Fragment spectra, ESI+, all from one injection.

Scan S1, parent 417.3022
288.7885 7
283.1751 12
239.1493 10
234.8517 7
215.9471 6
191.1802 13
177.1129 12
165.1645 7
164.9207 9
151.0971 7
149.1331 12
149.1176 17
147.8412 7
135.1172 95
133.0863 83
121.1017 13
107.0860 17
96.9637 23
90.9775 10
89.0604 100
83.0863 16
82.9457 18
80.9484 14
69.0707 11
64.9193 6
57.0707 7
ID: Small ions: 165.1645 C12H21+, 133.0863 C6H13O3+, 107.0860 C8H11+, 89.0604 C4H9O2+, 83.0863 C6H11+, 69.0707 C5H9+, 57.0707 C4H9+. Possible markers: 133.0863 (polyethylene glycol unit), 89.0604 (polyethylene glycol unit). Eluted at 2052 s. Collision energy 27.5.

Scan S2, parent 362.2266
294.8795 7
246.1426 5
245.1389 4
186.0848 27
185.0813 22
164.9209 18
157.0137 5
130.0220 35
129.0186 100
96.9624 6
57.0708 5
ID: Likely Tributyl citrate, CCCCOC(=O)CC(O)(CC(=O)OCCCC)C(=O)OCCCC (C18H32O7, [M+H]+). Likely class: Carboxylic acids and derivatives. What was isolated is the M+1 isotope of that ion. Estimated probability 0.77. Eluted at 2051 s. Collision energy 27.5.

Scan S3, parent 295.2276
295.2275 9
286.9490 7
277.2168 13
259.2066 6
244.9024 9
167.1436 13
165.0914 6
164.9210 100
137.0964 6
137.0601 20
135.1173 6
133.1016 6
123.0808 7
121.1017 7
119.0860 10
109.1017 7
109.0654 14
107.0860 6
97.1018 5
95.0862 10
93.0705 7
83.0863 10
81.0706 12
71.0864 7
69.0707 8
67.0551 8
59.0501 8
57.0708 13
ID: Mass differences fit H2O to 277.2168. Assigned ions: 137.0601 C8H9O2+, 109.0654 C7H9O+. C18H31O3+; most likely C18H30O3 as [M+H]+. No structure assigned. Some main peaks are unassigned, so the spectrum may be mixed. Eluted at 2039 s. Collision energy 27.5.

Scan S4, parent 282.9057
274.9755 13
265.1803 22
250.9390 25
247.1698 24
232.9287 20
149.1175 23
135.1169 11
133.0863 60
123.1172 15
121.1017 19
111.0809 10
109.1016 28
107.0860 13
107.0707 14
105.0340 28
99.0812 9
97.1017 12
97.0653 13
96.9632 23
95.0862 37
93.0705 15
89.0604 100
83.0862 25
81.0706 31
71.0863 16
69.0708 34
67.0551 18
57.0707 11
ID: Small ions: 81.0706 C6H9+, 71.0863 C5H11+, 69.0708 C5H9+, 67.0551 C5H7+, 57.0707 C4H9+. The spectrum may be mixed. Eluted at 2034 s. Collision energy 27.5.

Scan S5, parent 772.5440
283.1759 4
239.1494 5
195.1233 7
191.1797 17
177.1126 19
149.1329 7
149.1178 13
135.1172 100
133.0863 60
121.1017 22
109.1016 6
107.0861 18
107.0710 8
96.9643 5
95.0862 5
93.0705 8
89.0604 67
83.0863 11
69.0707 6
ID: Tentative composition C38H78NO14+. The call may need more than this one scan. Estimated probability 0.80. Eluted at 2043 s. Collision energy 27.5.

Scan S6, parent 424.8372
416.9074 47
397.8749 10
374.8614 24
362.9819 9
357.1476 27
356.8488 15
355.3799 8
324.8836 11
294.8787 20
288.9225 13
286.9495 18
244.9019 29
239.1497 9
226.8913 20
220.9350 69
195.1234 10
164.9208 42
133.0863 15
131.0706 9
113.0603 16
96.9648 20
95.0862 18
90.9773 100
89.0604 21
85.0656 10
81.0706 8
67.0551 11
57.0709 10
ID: Likely inorganic or metal-containing ion. Estimated probability 0.80. Eluted at 2036 s. Collision energy 27.5.

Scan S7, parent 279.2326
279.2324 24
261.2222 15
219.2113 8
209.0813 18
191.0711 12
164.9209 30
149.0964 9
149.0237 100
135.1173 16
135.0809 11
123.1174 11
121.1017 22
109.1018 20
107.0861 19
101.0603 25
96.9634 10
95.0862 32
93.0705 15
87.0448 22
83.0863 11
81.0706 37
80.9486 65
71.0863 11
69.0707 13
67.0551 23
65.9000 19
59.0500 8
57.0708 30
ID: Fragment formulas: 101.0603 C5H9O2+, 95.0862 C7H11+, 81.0706 C6H9+, 57.0708 C4H9+. The ion is C18H31O2+. Estimated probability 1.00. The spectrum may be mixed. Eluted at 2040 s. Collision energy 27.5.

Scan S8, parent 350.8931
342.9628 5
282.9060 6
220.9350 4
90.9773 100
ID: Likely inorganic or metal-containing ion. Estimated probability 0.80. Eluted at 2049 s. Collision energy 27.5.

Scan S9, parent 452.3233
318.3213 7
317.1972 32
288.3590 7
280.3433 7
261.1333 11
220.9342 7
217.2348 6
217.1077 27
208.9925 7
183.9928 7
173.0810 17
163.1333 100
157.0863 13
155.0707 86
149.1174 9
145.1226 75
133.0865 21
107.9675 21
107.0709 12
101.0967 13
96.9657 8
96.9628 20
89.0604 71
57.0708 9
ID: Fragment formulas: 163.1333 C8H19O3+, 155.0707 C8H11O3+. [M+NH4]+ of C22H42O8; best candidate, uncertain: Bis[2-(2-butoxyethoxy)ethyl] hexandioate, CCCCOCCOCCOC(=O)CCCCC(=O)OCCOCCOCCCC. Estimated probability 0.70. Eluted at 2052 s. Collision energy 27.5.
Structure candidates for C22H42O8 [M+NH4]+, most likely first: Bis[2-(2-butoxyethoxy)ethyl] hexandioate, CCCCOCCOCCOC(=O)CCCCC(=O)OCCOCCOCCCC: 0.70; something else: 0.30

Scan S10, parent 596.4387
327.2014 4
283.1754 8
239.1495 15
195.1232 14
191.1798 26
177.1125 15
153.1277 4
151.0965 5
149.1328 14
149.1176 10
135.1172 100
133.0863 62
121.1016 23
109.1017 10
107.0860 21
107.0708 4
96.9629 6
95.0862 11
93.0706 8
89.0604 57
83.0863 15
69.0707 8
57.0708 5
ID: Main product ions: 133.0863 C6H13O3+, 89.0604 C4H9O2+. Tentative composition C30H62NO10+. Estimated probability 0.52. Eluted at 2042 s. Collision energy 27.5.

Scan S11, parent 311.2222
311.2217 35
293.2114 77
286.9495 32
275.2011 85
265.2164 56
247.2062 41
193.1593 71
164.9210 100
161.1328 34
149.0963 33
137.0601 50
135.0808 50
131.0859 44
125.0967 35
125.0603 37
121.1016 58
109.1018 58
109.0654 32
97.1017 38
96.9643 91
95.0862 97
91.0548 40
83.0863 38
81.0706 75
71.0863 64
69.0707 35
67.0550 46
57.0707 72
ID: Mass differences fit H2O to 293.2114, 2 H2O to 275.2011, CH2O2 to 265.2164, CH2O2 + H2O to 247.2062. Peaks explained: 275.2011 C18H27O2+, 193.1593 C13H21O+, 95.0862 C7H11+, 81.0706 C6H9+, 71.0863 C5H11+, 57.0707 C4H9+. The ion is C18H31O4+. Estimated probability 1.00. Eluted at 2046 s. Collision energy 27.5.

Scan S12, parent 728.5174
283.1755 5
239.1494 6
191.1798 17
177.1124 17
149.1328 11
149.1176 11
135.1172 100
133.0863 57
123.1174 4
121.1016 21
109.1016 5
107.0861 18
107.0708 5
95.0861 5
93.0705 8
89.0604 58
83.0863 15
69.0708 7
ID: Tentative composition C36H74NO13+. The call may need more than this one scan. Estimated probability 0.81. Eluted at 2048 s. Collision energy 27.5.
Structure candidates for C36H70O13 [M+NH4]+, most likely first: CCCCCCCCCC(=O)OCCOCCOCCOCCOCCOCCOCCOCCOCCOCCOC(=O)CCCCC: 0.12; CCCCC(CC)C(=O)OCCOCCOCCOCCOCCOCCOCCOCCOCCOCCOC(=O)C(CC)CCCC: 0.08; CCCCCCCC(=O)OCCOCCOCCOCCOCCOCCOCCOCCOCCOCCOC(=O)C(CC)CCCC: 0.04; something else: 0.76

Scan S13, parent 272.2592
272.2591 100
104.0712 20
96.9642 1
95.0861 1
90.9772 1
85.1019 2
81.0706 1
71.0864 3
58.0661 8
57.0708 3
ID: Peaks explained: 104.0712 C4H10NO2+, 58.0661 C3H8N+, 57.0708 C4H9+. Tentatively 2-(Dodecyldimethylammonio)acetate, CCCCCCCCCCCC[N+](C)(C)CC(=O)[O-] or a related isomer (C16H33NO2, [M+H]+). Likely class: Carboxylic acids and derivatives. Estimated probability 0.69. Eluted at 2038 s. Collision energy 27.5.
Structure candidates for C16H33NO2 [M+H]+, most likely first: 2-(Dodecyldimethylammonio)acetate, CCCCCCCCCCCC[N+](C)(C)CC(=O)[O-]: 0.69; something else: 0.31

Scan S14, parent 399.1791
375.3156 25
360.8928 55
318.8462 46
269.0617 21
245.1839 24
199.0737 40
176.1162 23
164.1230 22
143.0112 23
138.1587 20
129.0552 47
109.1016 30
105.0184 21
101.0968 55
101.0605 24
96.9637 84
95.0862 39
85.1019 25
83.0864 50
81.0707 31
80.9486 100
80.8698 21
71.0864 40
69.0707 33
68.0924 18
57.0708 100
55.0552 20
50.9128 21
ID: Likely Tributyl citrate, CCCCOC(=O)CC(O)(CC(=O)OCCCC)C(=O)OCCCC (C18H32O7, [M+K]+). Likely class: Carboxylic acids and derivatives. Another ion of the same compound would help confirm this. Estimated probability 0.77. Eluted at 2042 s. Collision energy 27.5.

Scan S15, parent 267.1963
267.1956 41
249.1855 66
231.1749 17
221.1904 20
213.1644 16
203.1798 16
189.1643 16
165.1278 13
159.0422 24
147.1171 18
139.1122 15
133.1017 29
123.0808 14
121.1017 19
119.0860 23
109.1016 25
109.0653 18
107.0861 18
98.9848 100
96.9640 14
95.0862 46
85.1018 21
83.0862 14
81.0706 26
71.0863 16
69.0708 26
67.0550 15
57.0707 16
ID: Mass differences fit H2O to 249.1855, 2 H2O to 231.1749, CH2O2 to 221.1904, 3 H2O to 213.1644. Fragment formulas: 249.1855 C16H25O2+, 133.1017 C10H13+, 109.1016 C8H13+, 95.0862 C7H11+, 81.0706 C6H9+, 69.0708 C5H9+. The ion is C16H27O3+. Estimated probability 0.96. Eluted at 2044 s. Collision energy 27.5.

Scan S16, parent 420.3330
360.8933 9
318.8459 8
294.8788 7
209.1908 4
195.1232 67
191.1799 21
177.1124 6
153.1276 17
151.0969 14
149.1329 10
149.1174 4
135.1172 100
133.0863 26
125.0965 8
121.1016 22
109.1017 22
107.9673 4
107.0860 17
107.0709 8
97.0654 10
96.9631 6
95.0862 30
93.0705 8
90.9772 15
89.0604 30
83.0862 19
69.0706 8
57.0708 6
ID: C22H46NO6+; most likely C22H42O6 as [M+NH4]+. No structure assigned. This scan alone may not settle the call. Estimated probability 0.85. Eluted at 2049 s. Collision energy 27.5.

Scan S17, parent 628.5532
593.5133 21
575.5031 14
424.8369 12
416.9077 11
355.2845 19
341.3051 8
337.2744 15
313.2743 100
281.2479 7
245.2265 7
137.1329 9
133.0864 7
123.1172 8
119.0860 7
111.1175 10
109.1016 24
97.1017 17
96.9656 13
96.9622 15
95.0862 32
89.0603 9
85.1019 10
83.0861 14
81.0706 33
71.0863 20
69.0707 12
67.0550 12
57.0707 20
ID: Peaks explained: 313.2743 C19H37O3+, 109.1016 C8H13+, 95.0862 C7H11+, 81.0706 C6H9+, 71.0863 C5H11+, 57.0707 C4H9+. Tentative composition C37H74NO6+. Eluted at 2045 s. Collision energy 27.5.

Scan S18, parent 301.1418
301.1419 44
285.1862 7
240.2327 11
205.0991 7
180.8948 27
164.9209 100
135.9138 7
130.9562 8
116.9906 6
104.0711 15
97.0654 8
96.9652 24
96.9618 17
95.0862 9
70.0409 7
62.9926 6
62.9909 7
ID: Tentative composition C16H22NaO4+. Another ion of the same compound would help confirm this. The spectrum may be mixed. Eluted at 2052 s. Collision energy 27.5.

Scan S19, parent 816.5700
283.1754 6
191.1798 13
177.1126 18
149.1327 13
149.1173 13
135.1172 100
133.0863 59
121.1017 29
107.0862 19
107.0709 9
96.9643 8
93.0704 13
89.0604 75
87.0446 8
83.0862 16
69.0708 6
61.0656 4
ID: Tentative composition C40H82NO15+. The call may need more than this one scan. Estimated probability 0.83. Eluted at 2036 s. Collision energy 27.5.
Structure candidates for C40H78O15 [M+NH4]+, most likely first: CCCCCCCC(=O)OCCOCCOCCOCCOCCOCCOCCOCCOCCOCCOCCOCCOC(=O)CCCCCCC: 0.31; CCCCCCCCCC(=O)OCCOCCOCCOCCOCCOCCOCCOCCOCCOCCOCCOCCOC(=O)CCCCC: 0.08; CCCCC(CC)C(=O)OCCOCCOCCOCCOCCOCCOCCOCCOCCOCCOCCOCCOC(=O)C(CC)CCCC: 0.08; CCCCCCCC(=O)OCCOCCOCCOCCOCCOCCOCCOCCOCCOCCOCCOCCOC(=O)C(CC)CCCC: 0.06; something else: 0.47

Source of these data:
Source: Homo sapiens
Mass spectrometer: Thermo Q Exactive Orbitrap
Preparation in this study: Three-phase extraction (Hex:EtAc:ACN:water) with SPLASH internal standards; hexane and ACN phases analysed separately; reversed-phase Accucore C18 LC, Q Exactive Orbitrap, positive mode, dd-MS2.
Sample: extract: hexane phase (neutral lipids); material: adipose tissue; clinical group: healthy; chromatography: Reversed phase; Thermo Accucore C18 (150 x 2.1mm,2.6um); sample source: Abdominal WAT
Project: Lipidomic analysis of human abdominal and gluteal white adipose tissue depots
